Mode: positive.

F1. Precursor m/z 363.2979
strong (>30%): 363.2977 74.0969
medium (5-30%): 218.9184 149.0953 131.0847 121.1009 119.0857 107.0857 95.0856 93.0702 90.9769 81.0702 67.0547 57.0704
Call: Tentatively the lipid FA 18:1;O amide of ethylenediamine (C20H40N2O2, [M+Na]+). Another ion of the same compound would help confirm this. RT 6.7 min.
Fragment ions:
- 57.0704 C4H9+
- 67.0547 C5H7+
- 74.0969 C4H12N+
- 81.0702 C6H9+
- 93.0702 C7H9+
- 95.0856 C7H11+
- 107.0857 C8H11+
- 119.0857 C9H11+
- 131.0847 C10H11+
- 149.0953 C10H13O+
- 363.2977 precursor

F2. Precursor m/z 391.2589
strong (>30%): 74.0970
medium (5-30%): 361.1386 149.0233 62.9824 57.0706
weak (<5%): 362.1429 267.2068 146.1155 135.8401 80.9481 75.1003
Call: Best ion formula, uncertain: C22H35N2O4+. RT 6.7 min.
Fragment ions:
- 57.0706 C4H9+
- 74.0970 C4H12N+
- 149.0233 C8H5O3+

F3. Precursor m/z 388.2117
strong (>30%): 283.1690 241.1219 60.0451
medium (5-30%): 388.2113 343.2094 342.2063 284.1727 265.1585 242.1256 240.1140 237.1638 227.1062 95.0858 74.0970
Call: Likely formula C22H29NO5 ([M+H]+, ion C22H30NO5+). RT 6.7 min.
Fragment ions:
- 60.0451 C2H6NO+
- 74.0970 C4H12N+
- 95.0858 C7H11+
- 227.1062 C15H15O2+ (C7H15NO3 lost)
- 237.1638 C18H21+ (C4H9NO5 lost)
- 241.1219 C16H17O2+ (C6H13NO3 lost)
- 265.1585 C19H21O+ (C3H9NO4 lost)
- 283.1690 C19H23O2+ (C3H7NO3 lost)
- 342.2063 C21H28NO3+ (CH2O2 lost)
- 388.2113 precursor

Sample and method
Source given for the study: environmental samples
Instrument: Q Exactive HF
Preparation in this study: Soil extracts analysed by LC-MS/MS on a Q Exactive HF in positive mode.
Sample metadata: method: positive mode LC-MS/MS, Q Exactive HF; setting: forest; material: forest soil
Study: Tuebingen Forest Soil Meta-Metabolome
MassIVE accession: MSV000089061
